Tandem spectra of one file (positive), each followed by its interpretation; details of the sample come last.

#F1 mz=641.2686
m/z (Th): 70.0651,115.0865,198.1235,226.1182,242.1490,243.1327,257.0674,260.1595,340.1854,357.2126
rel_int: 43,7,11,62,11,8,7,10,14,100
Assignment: By mass alone: 115.0865 C5H11N2O+, 70.0651 C4H8N+. No confident formula. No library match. Observed at 593 s.

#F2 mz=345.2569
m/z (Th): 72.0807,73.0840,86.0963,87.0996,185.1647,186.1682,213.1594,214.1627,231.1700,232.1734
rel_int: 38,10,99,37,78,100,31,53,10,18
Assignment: Ion formula probably C17H34N3O4+. The selected precursor is its M+1 isotope peak. Observed at 594 s.

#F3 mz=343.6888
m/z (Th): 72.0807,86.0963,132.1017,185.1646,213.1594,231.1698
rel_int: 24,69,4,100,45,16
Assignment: By mass alone: 86.0963 C5H12N+, 72.0807 C4H10N+. No confident formula. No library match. Observed at 594 s.

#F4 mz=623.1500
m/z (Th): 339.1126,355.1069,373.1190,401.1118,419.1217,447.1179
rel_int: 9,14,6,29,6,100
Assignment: Ion formula probably C30H27N2O13+. Observed at 595 s.
Assigned peaks: 339.1126 = C22H15N2O2+ | 355.1069 = C22H15N2O3+ | 373.1190 = C22H17N2O4+ | 401.1118 = C23H17N2O5+ | 419.1217 = C23H19N2O6+ | 447.1179 = C24H19N2O7+

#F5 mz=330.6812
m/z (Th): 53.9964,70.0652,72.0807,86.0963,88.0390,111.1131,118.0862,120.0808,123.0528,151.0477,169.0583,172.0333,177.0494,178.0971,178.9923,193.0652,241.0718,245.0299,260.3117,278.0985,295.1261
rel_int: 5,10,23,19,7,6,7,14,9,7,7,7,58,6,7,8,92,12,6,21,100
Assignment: By mass alone: 120.0808 C8H10N+, 118.0862 C5H12NO2+, 88.0390 C3H6NO2+, 86.0963 C5H12N+, 72.0807 C4H10N+, 70.0652 C4H8N+. No confident formula. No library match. Observed at 595 s.

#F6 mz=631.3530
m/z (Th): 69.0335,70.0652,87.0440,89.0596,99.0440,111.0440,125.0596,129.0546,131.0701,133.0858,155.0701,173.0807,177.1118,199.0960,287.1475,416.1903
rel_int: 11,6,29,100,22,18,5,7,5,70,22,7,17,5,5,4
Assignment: Ion C28H55O15+, likely [M+H]+ of C28H54O15; structure open. Observed at 596 s.
Possible structures for C28H54O15 [M+H]+ (probability): OCCOCCOCCOCCOCCOCCOC1COC2C(OCCOCCOCCOCCOCCO)COC12 (in silico), p=17% | none of these, p=83%
Assigned peaks: 69.0335 = C4H5O+ | 87.0440 = C4H7O2+ | 89.0596 = C4H9O2+ | 99.0440 = C5H7O2+ | 111.0440 = C6H7O2+ | 125.0596 = C7H9O2+ | 129.0546 = C6H9O3+ | 131.0701 = C6H11O3+ | 133.0858 = C6H13O3+ | 155.0701 = C8H11O3+ | 173.0807 = C8H13O4+ | 177.1118 = C8H17O4+ | 199.0960 = C10H15O4+

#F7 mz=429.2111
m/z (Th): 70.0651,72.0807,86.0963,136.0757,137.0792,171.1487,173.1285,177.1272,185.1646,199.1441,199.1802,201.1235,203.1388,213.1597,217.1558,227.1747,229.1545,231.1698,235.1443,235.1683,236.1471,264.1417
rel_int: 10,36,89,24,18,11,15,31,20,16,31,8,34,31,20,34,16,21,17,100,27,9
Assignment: By mass alone: 173.1285 C8H17N2O2+, 171.1487 C9H19N2O+, 136.0757 C8H10NO+, 86.0963 C5H12N+, 72.0807 C4H10N+, 70.0651 C4H8N+. No confident formula. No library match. Observed at 598 s.

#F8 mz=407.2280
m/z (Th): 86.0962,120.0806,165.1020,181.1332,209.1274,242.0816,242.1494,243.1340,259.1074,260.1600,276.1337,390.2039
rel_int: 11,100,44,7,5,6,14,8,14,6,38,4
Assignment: [M+H]+ of C20H30N4O5; a weak lead is Phe-Gln-Leu, CC(C)CC(NC(=O)C(CCC(N)=O)NC(=O)C(N)Cc1ccccc1)C(=O)O or something close to it. Likely class: Polypeptides. Observed at 602 s.
Possible structures for C20H30N4O5 [M+H]+ (probability): Phe-Gln-Leu, CC(C)CC(NC(=O)C(CCC(N)=O)NC(=O)C(N)Cc1ccccc1)C(=O)O, p=15% | Phe-Gln-Ile, CCC(C)C(NC(=O)C(CCC(N)=O)NC(=O)C(N)Cc1ccccc1)C(=O)O, p=8% | none of these, p=77%
Assigned peaks: 86.0962 = C5H12N+ | 120.0806 = C8H10N+ | 165.1020 = C9H13N2O+ | 181.1332 = C10H17N2O+ | 209.1274 = C11H17N2O2+ | 242.1494 = C11H20N3O3+ | 243.1340 = C11H19N2O4+ | 259.1074 = C14H15N2O3+ | 260.1600 = C11H22N3O4+ | 276.1337 = C14H18N3O3+

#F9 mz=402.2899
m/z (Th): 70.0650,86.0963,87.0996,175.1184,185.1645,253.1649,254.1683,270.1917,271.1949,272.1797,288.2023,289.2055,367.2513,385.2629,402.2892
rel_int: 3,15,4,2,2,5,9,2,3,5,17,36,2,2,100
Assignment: By mass alone: 86.0963 C5H12N+, 70.0650 C4H8N+. No confident formula. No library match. Observed at 604 s.

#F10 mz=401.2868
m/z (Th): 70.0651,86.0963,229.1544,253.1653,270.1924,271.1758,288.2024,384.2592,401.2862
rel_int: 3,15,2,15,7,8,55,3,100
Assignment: [M+H]+ of C18H36N6O4; a weak lead is Ile-Arg-Leu, CCC(C)C(N)C(=O)NC(CCCN=C(N)N)C(=O)NC(CC(C)C)C(=O)O or something close to it. Likely class: Polypeptides. Observed at 604 s.
Assigned peaks: 70.0651 = C4H8N+ | 86.0963 = C5H12N+ | 229.1544 = C11H21N2O3+ | 253.1653 = C12H21N4O2+ | 270.1924 = C12H24N5O2+ | 271.1758 = C12H23N4O3+ | 288.2024 = C12H26N5O3+ | 384.2592 = C18H34N5O4+ (loss of NH3) | 401.2862 = precursor

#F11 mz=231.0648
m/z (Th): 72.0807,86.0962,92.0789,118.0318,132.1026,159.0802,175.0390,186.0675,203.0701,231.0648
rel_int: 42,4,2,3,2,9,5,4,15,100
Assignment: The ion is C13H11O4+. A better scan would help confirm this. Observed at 605 s.

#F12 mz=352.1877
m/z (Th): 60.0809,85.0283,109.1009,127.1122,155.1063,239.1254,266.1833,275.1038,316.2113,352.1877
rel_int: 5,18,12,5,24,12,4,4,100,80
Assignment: Losses from the precursor: HCl to 316.2113. By mass alone: 155.1063 C9H15O2+, 127.1122 C8H15O+, 109.1009 C8H13+, 85.0283 C4H5O2+. No confident formula. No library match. Observed at 605 s.

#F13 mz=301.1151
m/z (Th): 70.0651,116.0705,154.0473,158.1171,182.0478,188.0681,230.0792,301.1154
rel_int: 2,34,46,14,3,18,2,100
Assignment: Ion formula probably C14H18N2NaO4+. Likely class: Carboxylic acids and derivatives. Observed at 606 s.
Assigned peaks: 70.0651 = C4H8N+ | 116.0705 = C5H10NO2+ | 154.0473 = C5H9NNaO3+ | 158.1171 = C8H16NO2+ | 188.0681 = C9H11NNaO2+ | 230.0792 = C11H13NNaO3+ (loss of C3H5NO) | 301.1154 = precursor

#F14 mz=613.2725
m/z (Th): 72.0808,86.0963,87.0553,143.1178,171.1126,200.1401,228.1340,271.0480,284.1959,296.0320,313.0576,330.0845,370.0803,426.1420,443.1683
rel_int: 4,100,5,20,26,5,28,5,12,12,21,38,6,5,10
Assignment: By mass alone: 171.1126 C8H15N2O2+, 143.1178 C7H15N2O+, 86.0963 C5H12N+. No confident formula. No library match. Observed at 608 s.

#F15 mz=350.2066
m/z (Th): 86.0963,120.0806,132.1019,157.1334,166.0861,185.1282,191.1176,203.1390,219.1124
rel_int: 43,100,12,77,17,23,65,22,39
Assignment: [M+H]+ of C18H27N3O4; a weak lead is Ala-Phe-Ile, CCC(C)C(NC(=O)C(Cc1ccccc1)NC(=O)C(C)N)C(=O)O or something close to it. Observed at 611 s.
Possible structures for C18H27N3O4 [M+H]+ (probability): Ala-Phe-Leu, CC(C)CC(NC(=O)C(Cc1ccccc1)NC(=O)C(C)N)C(=O)O, p=16% | Ala-Phe-Ile, CCC(C)C(NC(=O)C(Cc1ccccc1)NC(=O)C(C)N)C(=O)O, p=12% | none of these, p=72%
Assigned peaks: 86.0963 = C5H12N+ | 120.0806 = C8H10N+ | 132.1019 = C6H14NO2+ | 157.1334 = C8H17N2O+ | 166.0861 = C9H12NO2+ | 185.1282 = C9H17N2O2+ | 191.1176 = C11H15N2O+ | 203.1390 = C9H19N2O3+ | 219.1124 = C12H15N2O2+

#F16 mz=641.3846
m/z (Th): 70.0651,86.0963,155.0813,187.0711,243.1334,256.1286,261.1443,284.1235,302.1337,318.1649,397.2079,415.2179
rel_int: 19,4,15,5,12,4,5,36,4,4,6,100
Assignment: Ion C30H53N6O9+, likely [M+H]+ of C30H52N6O9; structure open. Observed at 611 s.
Assigned peaks: 70.0651 = C4H8N+ | 86.0963 = C5H12N+ | 155.0813 = C7H11N2O2+ | 187.0711 = C7H11N2O4+ | 243.1334 = C11H19N2O4+ | 256.1286 = C11H18N3O4+ | 261.1443 = C11H21N2O5+ | 284.1235 = C12H18N3O5+ | 302.1337 = C12H20N3O6+ | 318.1649 = C13H24N3O6+ | 397.2079 = C18H29N4O6+ | 415.2179 = C18H31N4O7+

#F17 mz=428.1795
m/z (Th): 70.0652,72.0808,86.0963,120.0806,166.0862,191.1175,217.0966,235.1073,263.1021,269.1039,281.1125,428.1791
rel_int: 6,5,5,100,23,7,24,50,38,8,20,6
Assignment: [M+H]+ of C22H25N3O6; a weak lead is Phe-Asp-Phe, NC(Cc1ccccc1)C(=O)NC(CC(=O)O)C(=O)NC(Cc1ccccc1)C(=O)O or something close to it. Observed at 612 s.
Possible structures for C22H25N3O6 [M+H]+ (probability): Phe-Asp-Phe, NC(Cc1ccccc1)C(=O)NC(CC(=O)O)C(=O)NC(Cc1ccccc1)C(=O)O, p=65% | none of these, p=35%
Assigned peaks: 70.0652 = C4H8N+ | 72.0808 = C4H10N+ | 86.0963 = C5H12N+ | 120.0806 = C8H10N+ | 166.0862 = C9H12NO2+ | 191.1175 = C11H15N2O+ | 217.0966 = C12H13N2O2+ | 235.1073 = C12H15N2O3+ | 263.1021 = C13H15N2O4+ | 281.1125 = C13H17N2O5+ | 428.1791 = precursor

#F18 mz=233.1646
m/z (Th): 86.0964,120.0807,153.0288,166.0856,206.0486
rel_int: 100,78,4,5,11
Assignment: Ion formula probably C14H21N2O+. Another ion of the same compound would help confirm this. Observed at 613 s.
Assigned peaks: 86.0964 = C5H12N+ | 120.0807 = C8H10N+

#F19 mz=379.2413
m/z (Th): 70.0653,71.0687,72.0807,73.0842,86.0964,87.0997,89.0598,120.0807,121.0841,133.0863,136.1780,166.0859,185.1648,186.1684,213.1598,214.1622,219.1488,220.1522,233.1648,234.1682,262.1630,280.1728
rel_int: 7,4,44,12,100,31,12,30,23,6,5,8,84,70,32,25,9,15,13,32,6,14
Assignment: Ion formula probably C20H32N3O4+. The selected precursor is its M+1 isotope peak. Observed at 614 s.

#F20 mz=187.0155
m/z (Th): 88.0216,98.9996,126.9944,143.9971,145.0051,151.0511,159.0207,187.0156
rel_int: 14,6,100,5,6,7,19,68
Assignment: Ion C8H8ClO3+, likely [M+H]+ of C8H7ClO3; structure open. Observed at 615 s.
Possible structures for C8H7ClO3 [M+H]+ (probability): 3-chloro-4-hydroxy-5-methoxybenzaldehyde, COc1cc(C=O)cc(Cl)c1O, p=18% | none of these, p=82%
Assigned peaks: 98.9996 = C5H4Cl+ (loss of C3H4O3) | 126.9944 = C6H4ClO+ (loss of C2H4O2) | 145.0051 = C6H6ClO2+ (loss of C2H2O) | 159.0207 = C7H8ClO2+ (loss of CO) | 187.0156 = precursor

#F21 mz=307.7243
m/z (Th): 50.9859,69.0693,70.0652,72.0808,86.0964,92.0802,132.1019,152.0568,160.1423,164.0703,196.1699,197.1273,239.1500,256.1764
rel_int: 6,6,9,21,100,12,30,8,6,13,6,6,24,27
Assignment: By mass alone: 86.0964 C5H12N+, 72.0808 C4H10N+, 70.0652 C4H8N+, 69.0693 C5H9+. No confident formula. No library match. Observed at 615 s.

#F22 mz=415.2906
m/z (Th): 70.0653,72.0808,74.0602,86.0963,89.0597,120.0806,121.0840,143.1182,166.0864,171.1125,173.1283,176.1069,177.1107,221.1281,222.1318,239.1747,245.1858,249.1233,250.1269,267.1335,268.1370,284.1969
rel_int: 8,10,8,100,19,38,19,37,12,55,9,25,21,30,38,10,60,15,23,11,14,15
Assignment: Ion C20H39N4O5+, likely [M+H]+ of C20H38N4O5; structure open. A better scan would help confirm this. Observed at 615 s.
Assigned peaks: 70.0653 = C4H8N+ | 72.0808 = C4H10N+ | 74.0602 = C3H8NO+ | 86.0963 = C5H12N+ | 120.0806 = C8H10N+ | 143.1182 = C7H15N2O+ | 166.0864 = C9H12NO2+ | 171.1125 = C8H15N2O2+ | 173.1283 = C8H17N2O2+ | 176.1069 = C11H14NO+ | 221.1281 = C12H17N2O2+ | 239.1747 = C13H23N2O2+ | 245.1858 = C12H25N2O3+ | 284.1969 = C14H26N3O3+

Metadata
Sample origin: Homo sapiens
Method: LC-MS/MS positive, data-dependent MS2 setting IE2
Material: vaginal fluid
Dataset: Metabolomic Profiling of Biological Reference Materials using a Multi-Platform High Resolution Mass Spectrometric Approach
